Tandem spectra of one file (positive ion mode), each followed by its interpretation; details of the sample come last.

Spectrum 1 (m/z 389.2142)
mz[389.2150] = 1.000 <C17H34NaO8+ (precursor)>
mz[332.2128] = 0.010
mz[331.2086] = 0.103 <C15H32NaO6+ loss of C2H2O2>
mz[325.2012] = 0.010
mz[307.1905] = 0.014
mz[273.1661] = 0.010 <C12H26NaO5+ loss of C5H8O3>
mz[227.1270] = 0.009
mz[183.1012] = 0.010 <C10H15O3+>
mz[181.1221] = 0.009 <C11H17O2+>
mz[181.0490] = 0.011 <C9H9O4+>
mz[167.0699] = 0.010 <C9H11O3+>
mz[163.1116] = 0.013 <C11H15O+>
mz[125.0959] = 0.011 <C8H13O+>
mz[123.0801] = 0.010 <C8H11O+>
mz[123.0439] = 0.018 <C7H7O2+>
mz[121.1012] = 0.011 <C9H13+>
mz[111.0803] = 0.010 <C7H11O+>
mz[109.0646] = 0.010 <C7H9O+>
mz[99.0440] = 0.020 <C5H7O2+>
mz[95.0854] = 0.009 <C7H11+>
mz[95.0491] = 0.010 <C6H7O+>
mz[93.0698] = 0.009 <C7H9+>
ID: Tentative composition C17H34NaO8+. This ion alone may not settle the call. Estimated probability 0.50. Retention 3.9 min.

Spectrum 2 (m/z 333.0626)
mz[333.0625] = 1.000 <C12H14N4NaO4S+ (precursor)>
mz[315.1584] = 0.017
mz[301.1070] = 0.033
mz[288.0993] = 0.062
mz[273.1106] = 0.024
mz[181.0857] = 0.025 <C10H13O3+ loss of C2HN4NaOS>
mz[167.0702] = 0.179 <C9H11O3+ loss of C3H3N4NaOS>
mz[151.0753] = 0.017 <C9H11O2+ loss of C3H3N4NaO2S>
mz[150.0628] = 0.017
mz[149.0596] = 0.111 <C9H9O2+ loss of C3H5N4NaO2S>
mz[137.0596] = 0.172 <C8H9O2+ loss of C4H5N4NaO2S>
mz[135.0804] = 0.019 <C9H11O+ loss of C3H3N4NaO3S>
mz[125.0959] = 0.019 <C8H13O+>
mz[123.0803] = 0.017 <C8H11O+>
mz[121.0647] = 0.026 <C8H9O+>
mz[111.0440] = 0.017 <C6H7O2+>
mz[109.0648] = 0.020 <C7H9O+>
mz[107.0854] = 0.021 <C8H11+>
mz[99.0440] = 0.028 <C5H7O2+>
mz[93.0699] = 0.017 <C7H9+>
mz[85.0648] = 0.016 <C5H9O+>
mz[81.0699] = 0.016 <C6H9+>
ID: [M+Na]+ of C12H14N4O4S, probably Sulfadimethoxine, COc1cc(NS(=O)(=O)c2ccc(N)cc2)nc(OC)n1. Class: Benzene and substituted derivatives. This ion alone may not settle the call. Estimated probability 0.73. Retention 3.8 min.

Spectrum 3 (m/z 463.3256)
mz[463.3253] = 1.000 <C23H44N4NaO4+ (precursor)>
mz[332.1414] = 0.028
mz[331.1383] = 0.192
mz[318.1270] = 0.017
mz[317.1227] = 0.138
mz[210.1487] = 0.017 <C12H20NO2+>
mz[203.0913] = 0.147 <C10H14NNaO2+•>
mz[189.0759] = 0.040 <C9H12NNaO2+•>
mz[185.0807] = 0.103 <C9H13O4+>
mz[147.0650] = 0.054
mz[137.0596] = 0.020 <C8H9O2+>
mz[129.0545] = 0.093 <C6H9O3+>
mz[123.0800] = 0.017 <C8H11O+>
mz[115.0389] = 0.036 <C5H7O3+>
mz[114.0917] = 0.016 <C6H12NO+>
mz[111.0440] = 0.116 <C6H7O2+>
mz[109.0648] = 0.017 <C7H9O+>
mz[101.0597] = 0.075 <C5H9O2+>
mz[99.0440] = 0.016 <C5H7O2+>
mz[93.0698] = 0.016 <C7H9+>
mz[87.0439] = 0.029 <C4H7O2+>
mz[83.0491] = 0.022 <C5H7O+>
ID: Likely formula C23H44N4O4 ([M+Na]+, ion C23H44N4NaO4+). This ion alone may not settle the call. Estimated probability 0.87. Retention 3.9 min.

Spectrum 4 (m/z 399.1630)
mz[399.1606] = 1.000 <C17H28NaO9+ (precursor)>
mz[204.0392] = 0.035
mz[199.0733] = 0.020
mz[167.0700] = 0.018 <C9H11O3+>
mz[133.0862] = 0.025 <C6H13O3+>
mz[127.0753] = 0.017 <C7H11O2+>
mz[123.0804] = 0.022 <C8H11O+>
mz[115.0755] = 0.019 <C6H11O2+>
mz[111.0803] = 0.021 <C7H11O+>
mz[109.0647] = 0.023 <C7H9O+>
mz[103.0753] = 0.023 <C5H11O2+>
mz[101.0597] = 0.020 <C5H9O2+>
mz[99.0440] = 0.040 <C5H7O2+>
mz[97.0648] = 0.017 <C6H9O+>
mz[95.0854] = 0.020 <C7H11+>
mz[95.0491] = 0.022 <C6H7O+>
mz[89.0597] = 0.057 <C4H9O2+>
mz[87.0440] = 0.048 <C4H7O2+>
mz[83.0854] = 0.017 <C6H11+>
mz[83.0490] = 0.018 <C5H7O+>
mz[71.0491] = 0.022 <C4H7O+>
mz[59.0494] = 0.044 <C3H7O+>
ID: Likely formula C17H28O9 ([M+Na]+, ion C17H28NaO9+). This scan alone may not settle the call. Estimated probability 0.79. Retention 3.9 min.

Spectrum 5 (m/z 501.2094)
mz[501.2080] = 1.000 <C25H34NaO9+ (precursor)>
mz[181.0488] = 0.022 <C9H9O4+>
mz[177.1121] = 0.024 <C8H17O4+>
mz[167.0694] = 0.019 <C9H11O3+>
mz[157.0856] = 0.018 <C8H13O3+>
mz[153.0535] = 0.012
mz[149.0963] = 0.012 <C10H13O+>
mz[137.0598] = 0.024 <C8H9O2+>
mz[133.0859] = 0.097 <C6H13O3+>
mz[123.0432] = 0.018 <C7H7O2+>
mz[111.0436] = 0.020 <C6H7O2+>
mz[109.0646] = 0.022 <C7H9O+>
mz[103.0391] = 0.013 <C4H7O3+>
mz[101.0596] = 0.017 <C5H9O2+>
mz[99.0441] = 0.033 <C5H7O2+>
mz[95.0493] = 0.025 <C6H7O+>
mz[89.0597] = 0.190 <C4H9O2+>
mz[87.0442] = 0.056 <C4H7O2+>
mz[83.0486] = 0.012 <C5H7O+>
mz[81.0698] = 0.016 <C6H9+>
mz[73.0284] = 0.024 <C3H5O2+>
mz[70.0652] = 0.014
ID: Likely formula C25H34O9 ([M+Na]+, ion C25H34NaO9+). This ion alone may not settle the call. Estimated probability 0.73. Retention 3.6 min.

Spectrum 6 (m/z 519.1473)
mz[519.1470] = 1.000 <C23H28NaO12+ (precursor)>
mz[371.1654] = 0.013
mz[177.1129] = 0.023 <C8H17O4+>
mz[161.0593] = 0.011 <C10H9O2+>
mz[151.0388] = 0.017 <C8H7O3+>
mz[149.0232] = 0.022 <C8H5O3+>
mz[137.0597] = 0.021 <C8H9O2+>
mz[135.0801] = 0.010 <C9H11O+>
mz[133.0859] = 0.069 <C6H13O3+>
mz[131.0702] = 0.010 <C6H11O3+>
mz[125.0960] = 0.011 <C8H13O+>
mz[123.0801] = 0.010 <C8H11O+>
mz[113.0595] = 0.011 <C6H9O2+>
mz[103.0388] = 0.018 <C4H7O3+>
mz[101.0597] = 0.014 <C5H9O2+>
mz[99.0440] = 0.015 <C5H7O2+>
mz[95.0490] = 0.010 <C6H7O+>
mz[89.0597] = 0.118 <C4H9O2+>
mz[87.0440] = 0.074 <C4H7O2+>
mz[81.0699] = 0.010 <C6H9+>
mz[73.0284] = 0.013 <C3H5O2+>
mz[59.0494] = 0.015 <C3H7O+>
ID: Likely formula C23H28O12 ([M+Na]+, ion C23H28NaO12+). Estimated probability 0.75. Retention 3.7 min.

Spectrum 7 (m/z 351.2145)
mz[351.2139] = 1.000 <C18H32NaO5+ (precursor)>
mz[333.2044] = 0.022 <C18H30NaO4+ loss of H2O>
mz[333.1677] = 0.012
mz[315.1948] = 0.008
mz[293.1355] = 0.007 <C14H22NaO5+ loss of C4H10>
mz[251.1248] = 0.022 <C12H20NaO4+ loss of C6H12O>
mz[235.0944] = 0.014 <C11H16NaO4+ loss of C7H16O>
mz[195.1010] = 0.007 <C11H15O3+ loss of C7H17NaO2>
mz[165.0911] = 0.008 <C10H13O2+ loss of C8H19NaO3>
mz[153.0909] = 0.008 <C9H13O2+ loss of C9H19NaO3>
mz[149.0957] = 0.007 <C10H13O+>
mz[135.0802] = 0.009 <C9H11O+>
mz[127.0753] = 0.008 <C7H11O2+>
mz[125.0961] = 0.011 <C8H13O+>
mz[123.0804] = 0.009 <C8H11O+>
mz[109.0647] = 0.013 <C7H9O+>
mz[107.0853] = 0.007 <C8H11+>
mz[101.0595] = 0.008 <C5H9O2+>
mz[99.0441] = 0.016 <C5H7O2+>
mz[95.0854] = 0.008 <C7H11+>
mz[95.0490] = 0.008 <C6H7O+>
mz[93.0699] = 0.008 <C7H9+>
ID: Likely formula C18H32O5 ([M+Na]+, ion C18H32NaO5+). This scan alone may not settle the call. Estimated probability 0.90. Retention 3.9 min.

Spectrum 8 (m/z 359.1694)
mz[359.1698] = 1.000 <C17H27O8+ (precursor)>
mz[256.2269] = 0.512
mz[255.2145] = 0.122
mz[238.2162] = 0.132
mz[231.1222] = 0.101 <C11H19O5+ loss of C6H8O3>
mz[213.1119] = 0.432 <C11H17O4+ loss of C6H10O4>
mz[185.0809] = 0.154 <C9H13O4+ loss of C8H14O4>
mz[175.0964] = 0.851 <C8H15O4+ loss of C9H12O4>
mz[157.0858] = 0.237 <C8H13O3+>
mz[147.0651] = 0.298 <C6H11O4+>
mz[139.0753] = 0.103 <C8H11O2+>
mz[129.0909] = 0.122 <C7H13O2+>
mz[129.0545] = 0.552 <C6H9O3+>
mz[123.1167] = 0.085 <C9H15+>
mz[111.0804] = 0.570 <C7H11O+>
mz[111.0440] = 0.679 <C6H7O2+>
mz[102.0913] = 0.469
mz[101.0597] = 0.676 <C5H9O2+>
mz[83.0855] = 0.955 <C6H11+>
mz[83.0491] = 0.209 <C5H7O+>
mz[69.0699] = 0.139 <C5H9+>
mz[55.0545] = 0.310 <C4H7+>
ID: Tentative composition C17H27O8+. Estimated probability 0.78. Retention 3.8 min.

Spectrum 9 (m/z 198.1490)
mz[198.1488] = 1.000 <C11H20NO2+ (precursor)>
mz[176.0133] = 0.250
mz[170.1538] = 0.172 <C10H20NO+ loss of CO>
mz[158.0028] = 0.291
mz[155.0702] = 0.114
mz[153.1273] = 0.284 <C10H17O+ loss of CH3NO>
mz[152.1433] = 0.481 <C10H18N+ loss of CH2O2>
mz[140.0468] = 0.289
mz[135.1168] = 0.544 <C10H15+ loss of CH5NO2>
mz[125.0025] = 0.459
mz[121.1011] = 0.101 <C9H13+ loss of C2H7NO2>
mz[111.1168] = 0.107 <C8H15+ loss of C3H5NO2>
mz[111.0804] = 0.105 <C7H11O+ loss of C4H9NO>
mz[107.0855] = 0.184 <C8H11+ loss of C3H9NO2>
mz[106.9919] = 0.133
mz[97.0648] = 0.159 <C6H9O+ loss of C5H11NO>
mz[95.0855] = 0.129 <C7H11+ loss of C4H9NO2>
mz[95.0491] = 0.133 <C6H7O+ loss of C5H13NO>
mz[93.0699] = 0.196 <C7H9+ loss of C4H11NO2>
mz[91.0542] = 0.152 <C7H7+ loss of C4H13NO2>
mz[81.0699] = 0.130 <C6H9+ loss of C5H11NO2>
mz[69.0699] = 0.280 <C5H9+ loss of C6H11NO2>
ID: Tentative composition C11H20NO2+. Estimated probability 0.72. Retention 3.8 min.

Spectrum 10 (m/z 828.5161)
mz[828.5132] = 0.023 <C36H78NO19+ (precursor)>
mz[811.4935] = 0.032
mz[221.1375] = 0.034
mz[219.1221] = 0.024
mz[181.0493] = 0.062 <C9H9O4+>
mz[177.1121] = 0.211 <C8H17O4+>
mz[175.0967] = 0.047 <C8H15O4+>
mz[152.0423] = 0.045
mz[151.0388] = 0.145 <C8H7O3+>
mz[134.0891] = 0.023
mz[133.0859] = 0.657 <C6H13O3+>
mz[131.0702] = 0.067 <C6H11O3+>
mz[130.0864] = 0.026
mz[117.0910] = 0.027
mz[107.0704] = 0.028
mz[105.0698] = 0.024
mz[95.0490] = 0.024
mz[89.0596] = 1.000 <C4H9O2+>
mz[87.0441] = 0.226 <C4H7O2+>
mz[81.0335] = 0.053 <C5H5O+>
mz[79.0543] = 0.033
mz[73.0648] = 0.026
ID: Tentatively OCCOCCOCCOCCOCCOCCOCCOCCOCCOCCOCCOCCOCCOCCOCCOCCOCCOCCO (C36H74O19, [M+NH4]+). Class: Organooxygen compounds. Estimated probability 0.69. Retention 3.7 min.
Ranked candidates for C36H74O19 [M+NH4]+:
OCCOCCOCCOCCOCCOCCOCCOCCOCCOCCOCCOCCOCCOCCOCCOCCOCCOCCO (69%)
none of these (31%)

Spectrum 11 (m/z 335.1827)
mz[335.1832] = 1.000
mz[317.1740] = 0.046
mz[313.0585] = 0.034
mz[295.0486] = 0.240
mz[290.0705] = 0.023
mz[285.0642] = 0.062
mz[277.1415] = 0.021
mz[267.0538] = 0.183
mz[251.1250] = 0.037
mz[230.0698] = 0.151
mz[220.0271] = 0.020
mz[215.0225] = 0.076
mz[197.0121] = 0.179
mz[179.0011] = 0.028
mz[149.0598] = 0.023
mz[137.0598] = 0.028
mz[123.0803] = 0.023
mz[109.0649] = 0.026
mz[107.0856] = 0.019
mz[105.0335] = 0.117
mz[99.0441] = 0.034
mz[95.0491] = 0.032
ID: Likely formula C17H28O5 ([M+Na]+, ion C17H28NaO5+). Retention 3.6 min.

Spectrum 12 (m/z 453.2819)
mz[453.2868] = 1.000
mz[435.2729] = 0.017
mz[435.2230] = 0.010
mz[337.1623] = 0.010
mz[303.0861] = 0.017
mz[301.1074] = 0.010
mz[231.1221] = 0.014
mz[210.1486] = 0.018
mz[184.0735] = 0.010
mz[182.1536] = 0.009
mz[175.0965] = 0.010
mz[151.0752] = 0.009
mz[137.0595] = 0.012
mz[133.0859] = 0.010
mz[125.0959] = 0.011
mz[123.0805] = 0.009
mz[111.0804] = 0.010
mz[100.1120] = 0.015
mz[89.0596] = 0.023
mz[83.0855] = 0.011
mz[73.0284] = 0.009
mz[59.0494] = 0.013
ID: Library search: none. Formula: undetermined. Fragments with one fitting formula: 133.0859 C6H13O3+, 125.0959 C8H13O+, 123.0805 C8H11O+, 111.0804 C7H11O+, 100.1120 C6H14N+, 89.0596 C4H9O2+, 83.0855 C6H11+, 73.0284 C3H5O2+, 59.0494 C3H7O+. Often a marker: 133.0859 (polyethylene glycol unit), 89.0596 (polyethylene glycol unit); isomers are possible. Retention 3.9 min.

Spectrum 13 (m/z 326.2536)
mz[309.2294] = 0.167
mz[291.1978] = 0.098
mz[285.1461] = 0.071
mz[175.1336] = 0.114 <C9H19O3+ loss of C6H17NO3>
mz[163.0753] = 0.298
mz[137.0597] = 0.357 <C8H9O2+ loss of C7H27NO4>
mz[133.1012] = 0.071 <C10H13+ loss of C5H23NO6>
mz[133.0648] = 0.129 <C9H9O+ loss of C6H27NO5>
mz[125.0960] = 0.151 <C8H13O+>
mz[123.0803] = 0.086 <C8H11O+>
mz[117.0909] = 0.395 <C6H13O2+>
mz[115.0753] = 0.082 <C6H11O2+>
mz[109.0648] = 0.100 <C7H9O+>
mz[107.0855] = 0.125 <C8H11+>
mz[99.0441] = 0.170 <C5H7O2+>
mz[95.0854] = 0.072 <C7H11+>
mz[93.0699] = 0.072 <C7H9+>
mz[89.0596] = 0.076 <C4H9O2+>
mz[81.0698] = 0.070 <C6H9+>
mz[71.0492] = 0.083 <C4H7O+>
mz[59.0494] = 1.000 <C3H7O+>
mz[57.0338] = 0.074 <C3H5O+>
ID: [M+NH4]+ of C15H32O6; probably PPG (5), CC(O)COC(C)COC(C)COC(C)COC(C)CO or a near isomer. Class: Organooxygen compounds. Estimated probability 0.74. Retention 3.7 min.
Ranked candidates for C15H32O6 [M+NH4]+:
PPG (5), CC(O)COC(C)COC(C)COC(C)COC(C)CO (27%)
OCCCOCCCOCCCOCCCOCCCO (15%)
none of these (58%)

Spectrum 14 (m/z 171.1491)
mz[171.1490] = 1.000 <C9H19N2O+ (precursor)>
mz[153.0908] = 0.075
mz[148.9769] = 0.212
mz[148.0184] = 0.325
mz[139.0389] = 0.041
mz[135.0804] = 0.036
mz[130.9662] = 0.057
mz[130.0499] = 0.135
mz[130.0079] = 0.125
mz[125.9610] = 0.037
mz[125.0960] = 0.072 <C8H13O+ loss of CH6N2>
mz[120.0235] = 0.092
mz[111.0803] = 0.044 <C7H11O+ loss of C2H8N2>
mz[107.0855] = 0.068 <C8H11+ loss of CH8N2O>
mz[97.0076] = 0.120
mz[93.0697] = 0.049 <C7H9+ loss of C2H10N2O>
mz[89.0709] = 0.565 <C3H9N2O+ loss of C6H10>
mz[84.0443] = 0.071 <C4H6NO+ loss of C5H13N>
mz[83.0854] = 0.086 <C6H11+ loss of C3H8N2O>
mz[72.0444] = 0.288 <C3H6NO+ loss of C6H13N>
mz[69.0699] = 0.037 <C5H9+ loss of C4H10N2O>
mz[55.0545] = 0.035 <C4H7+ loss of C5H12N2O>
ID: [M+H]+ of C9H18N2O; a weak lead is 3-Cyclohexyl-1,1-dimethylurea, CN(C)C(=O)NC1CCCCC1 or something close to it. Estimated probability 0.56. Retention 3.9 min.
Ranked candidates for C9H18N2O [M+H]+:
3-Cyclohexyl-1,1-dimethylurea, CN(C)C(=O)NC1CCCCC1 (47%)
none of these (53%)

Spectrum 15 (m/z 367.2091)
mz[367.2090] = 1.000 <C18H32NaO6+ (precursor)>
mz[350.2024] = 0.015
mz[349.1986] = 0.113 <C18H30NaO5+ loss of H2O>
mz[349.1641] = 0.006
mz[331.1899] = 0.014
mz[309.1668] = 0.040 <C15H26NaO5+ loss of C3H6O>
mz[291.1566] = 0.018 <C15H24NaO4+ loss of C3H8O2>
mz[251.1251] = 0.038 <C12H20NaO4+ loss of C6H12O2>
mz[249.1470] = 0.008
mz[201.1108] = 0.008
mz[183.1015] = 0.010 <C10H15O3+ loss of C8H17NaO3>
mz[165.0907] = 0.008 <C10H13O2+>
mz[153.0910] = 0.010 <C9H13O2+>
mz[135.0804] = 0.007 <C9H11O+>
mz[125.0960] = 0.010 <C8H13O+>
mz[123.0802] = 0.009 <C8H11O+>
mz[109.0648] = 0.013 <C7H9O+>
mz[101.0597] = 0.006 <C5H9O2+>
mz[99.0429] = 0.020
mz[95.0480] = 0.009
mz[93.0688] = 0.007
mz[59.0485] = 0.011 <C3H7O+>
ID: Tentatively the lipid FA 18:2;O4 (C18H32O6, [M+Na]+). Estimated probability 0.56. Retention 3.7 min.

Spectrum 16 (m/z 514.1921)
mz[313.0921] = 0.089 <C14H17O8+>
mz[295.0811] = 0.109 <C14H15O7+>
mz[209.1532] = 0.066 <C13H21O2+>
mz[191.1429] = 0.440 <C13H19O+>
mz[187.0963] = 0.044 <C9H15O4+>
mz[185.0808] = 0.279 <C9H13O4+>
mz[169.0494] = 0.184 <C8H9O4+>
mz[163.0602] = 0.040 <C6H11O5+>
mz[153.0545] = 0.055 <C8H9O3+>
mz[152.0422] = 0.048
mz[151.0389] = 1.000 <C8H7O3+>
mz[149.1324] = 0.044 <C11H17+>
mz[145.0494] = 0.054 <C6H9O4+>
mz[137.0960] = 0.168 <C9H13O+>
mz[133.1011] = 0.334 <C10H13+>
mz[133.0864] = 0.044 <C6H13O3+>
mz[127.0389] = 0.092 <C6H7O3+>
mz[125.0598] = 0.051 <C7H9O2+>
mz[107.0855] = 0.070 <C8H11+>
mz[103.0389] = 0.065 <C4H7O3+>
mz[89.0596] = 0.084 <C4H9O2+>
mz[85.0284] = 0.063 <C4H5O2+>
ID: [M+NH4]+ of C23H28O12; a weak lead is COc1cc(C(=O)OCC2OC(Oc3cc(OC)c(OC)c(OC)c3)C(O)C(O)C2O)ccc1O or something close to it. Class: Tannins. Estimated probability 0.52. Retention 3.7 min.
Ranked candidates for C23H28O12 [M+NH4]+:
COc1cc(C(=O)OCC2OC(Oc3cc(OC)c(OC)c(OC)c3)C(O)C(O)C2O)ccc1O (11%)
none of these (89%)

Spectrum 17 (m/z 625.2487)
mz[343.1010] = 0.056 <C15H19O9+>
mz[325.0916] = 0.039
mz[266.1460] = 0.016
mz[265.1434] = 0.154 <C15H21O4+>
mz[247.1328] = 0.029
mz[217.1218] = 0.017
mz[199.0600] = 0.080 <C9H11O5+>
mz[193.0862] = 0.023
mz[184.0733] = 0.057
mz[182.0531] = 0.050
mz[181.0494] = 1.000 <C9H9O4+>
mz[155.0701] = 0.043 <C8H11O3+>
mz[151.0386] = 0.019
mz[140.0469] = 0.024
mz[137.0596] = 0.029
mz[123.0441] = 0.015
mz[111.0438] = 0.015
mz[109.0284] = 0.019
mz[101.0597] = 0.015
mz[95.0490] = 0.015
mz[89.0596] = 0.022
mz[81.0334] = 0.020
ID: [M+H]+ of C30H40O14; a weak lead is COc1cc(C(=O)OCC2OC(OC3CC4(C)COC(C)(C3)C4(O)C=CC(C)=CC(=O)O)C(O)C(O)C2O)cc(OC)c1O or something close to it. Class: Tannins. Estimated probability 0.63. Retention 3.8 min.
Ranked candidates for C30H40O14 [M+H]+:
COc1cc(C(=O)OCC2OC(OC3CC4(C)COC(C)(C3)C4(O)C=CC(C)=CC(=O)O)C(O)C(O)C2O)cc(OC)c1O (63%)
none of these (37%)

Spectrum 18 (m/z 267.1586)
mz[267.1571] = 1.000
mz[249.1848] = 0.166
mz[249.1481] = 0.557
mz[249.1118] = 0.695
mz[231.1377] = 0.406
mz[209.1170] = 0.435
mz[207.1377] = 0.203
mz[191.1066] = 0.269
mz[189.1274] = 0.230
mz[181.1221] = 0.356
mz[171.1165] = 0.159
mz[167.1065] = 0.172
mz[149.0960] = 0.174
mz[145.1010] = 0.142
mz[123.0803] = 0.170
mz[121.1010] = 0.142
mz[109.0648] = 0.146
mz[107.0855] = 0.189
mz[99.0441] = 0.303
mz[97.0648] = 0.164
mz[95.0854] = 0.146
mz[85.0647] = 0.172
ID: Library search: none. Formula: undetermined. Losses from the precursor: H2O to 249.1481, 2 H2O to 231.1377, C2H4O2 to 207.1377, C6H10O4 to 121.1010. Fragments with one fitting formula: 149.0960 C10H13O+, 145.1010 C11H13+, 123.0803 C8H11O+, 121.1010 C9H13+, 109.0648 C7H9O+, 107.0855 C8H11+, 99.0441 C5H7O2+, 97.0648 C6H9O+, 95.0854 C7H11+, 85.0647 C5H9O+. Retention 3.7 min.

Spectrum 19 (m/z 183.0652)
mz[183.0659] = 0.152 <C9H11O4+ (precursor)>
mz[165.0909] = 0.219
mz[159.9690] = 0.111
mz[155.0701] = 0.444 <C8H11O3+ loss of CO>
mz[147.0802] = 0.059
mz[141.9585] = 0.064
mz[140.0467] = 0.217 <C7H8O3+•>
mz[137.0960] = 0.123
mz[131.9742] = 0.137
mz[125.0596] = 0.158 <C7H9O2+ loss of C2H2O2>
mz[123.0803] = 0.156
mz[123.0440] = 1.000 <C7H7O2+ loss of C2H4O2>
mz[113.9636] = 0.221
mz[100.0756] = 0.308
mz[99.0440] = 0.083 <C5H7O2+ loss of C4H4O2>
mz[97.0648] = 0.091 <C6H9O+ loss of C3H2O3>
mz[95.0855] = 0.100 <C7H11+ loss of C2O4>
mz[95.0491] = 0.501 <C6H7O+ loss of C3H4O3>
mz[93.0698] = 0.077 <C7H9+ loss of C2H2O4>
mz[81.0698] = 0.057 <C6H9+ loss of C3H2O4>
mz[72.0808] = 0.296
mz[57.0701] = 0.102
ID: [M+H]+ of C9H10O4; a weak lead is Syringaldehyde, COc1cc(C=O)cc(OC)c1O or something close to it. Estimated probability 0.56. Retention 3.6 min.
Ranked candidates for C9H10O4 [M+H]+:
Syringaldehyde, COc1cc(C=O)cc(OC)c1O (35%)
none of these (65%)

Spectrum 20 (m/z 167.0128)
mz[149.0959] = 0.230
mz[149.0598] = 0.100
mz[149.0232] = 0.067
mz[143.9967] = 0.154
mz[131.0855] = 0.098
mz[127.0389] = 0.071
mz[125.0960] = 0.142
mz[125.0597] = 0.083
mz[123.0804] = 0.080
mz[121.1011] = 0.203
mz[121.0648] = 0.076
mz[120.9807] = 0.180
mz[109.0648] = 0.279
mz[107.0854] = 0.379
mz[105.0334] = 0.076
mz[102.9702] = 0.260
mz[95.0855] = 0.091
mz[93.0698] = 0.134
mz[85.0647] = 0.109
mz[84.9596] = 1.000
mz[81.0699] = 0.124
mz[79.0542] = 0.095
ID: Reads as inorganic or metal-containing ion. This scan alone may not settle the call. Estimated probability 0.78. Retention 3.8 min.

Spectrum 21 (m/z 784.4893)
mz[784.4986] = 0.014 <C34H74NO18+ (precursor)>
mz[767.4611] = 0.026
mz[309.1906] = 0.011
mz[283.1754] = 0.020
mz[221.1381] = 0.037
mz[219.1226] = 0.015
mz[178.1157] = 0.014
mz[177.1121] = 0.198 <C8H17O4+ (piece *CCOCCOCCOCCO)>
mz[175.0966] = 0.039
mz[134.0894] = 0.023
mz[133.0859] = 0.621 <C6H13O3+ (piece *CCOCCOCCO)>
mz[131.0703] = 0.059 <C6H11O3+>
mz[130.0863] = 0.024
mz[117.0909] = 0.023
mz[113.0597] = 0.012
mz[107.0703] = 0.033
mz[90.0630] = 0.026
mz[89.0597] = 1.000 <C4H9O2+ (piece *CCOCCO)>
mz[87.0441] = 0.202 <C4H7O2+>
mz[81.0335] = 0.016
mz[73.0648] = 0.027
mz[73.0284] = 0.010
ID: [M+NH4]+ of C34H70O18, probably HO-PEG17-OH, OCCOCCOCCOCCOCCOCCOCCOCCOCCOCCOCCOCCOCCOCCOCCOCCOCCO. Class: Organooxygen compounds. Estimated probability 0.87. Retention 3.6 min.
Ranked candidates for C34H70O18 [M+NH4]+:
HO-PEG17-OH, OCCOCCOCCOCCOCCOCCOCCOCCOCCOCCOCCOCCOCCOCCOCCOCCOCCO (87%)
none of these (13%)

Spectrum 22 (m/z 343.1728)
mz[343.1722] = 0.509 <C15H28NaO7+ (precursor)>
mz[325.0926] = 0.062
mz[299.1268] = 0.023
mz[297.1114] = 0.024
mz[199.0600] = 0.041
mz[182.0527] = 0.056
mz[181.0494] = 1.000 <C9H9O4+ loss of C6H19NaO3>
mz[163.0752] = 0.137 <C10H11O2+ loss of C5H17NaO5>
mz[161.0596] = 0.029
mz[155.0701] = 0.054 <C8H11O3+ loss of C7H17NaO4>
mz[140.0466] = 0.050
mz[137.0596] = 0.039
mz[123.0439] = 0.023
mz[109.0284] = 0.036
mz[105.0335] = 0.072 <C7H5O+>
mz[99.0441] = 0.035
mz[95.0855] = 0.025
mz[95.0490] = 0.025
mz[85.0283] = 0.052 <C4H5O2+>
mz[81.0335] = 0.057 <C5H5O+>
mz[69.0335] = 0.034
mz[59.0493] = 0.025
ID: Likely formula C15H28O7 ([M+Na]+, ion C15H28NaO7+). This ion alone may not settle the call. Estimated probability 0.71. Retention 3.9 min.

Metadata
Source given for the study: built environment
Mass spectrometer: Q Exactive
Study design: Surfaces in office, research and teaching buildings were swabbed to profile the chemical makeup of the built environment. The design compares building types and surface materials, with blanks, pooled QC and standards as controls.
This injection: surface location: flag; extract: 50% ethanol; material: metal surface swab; setting: office building; method: C18 positive ESI Q Exactive Plus
Project: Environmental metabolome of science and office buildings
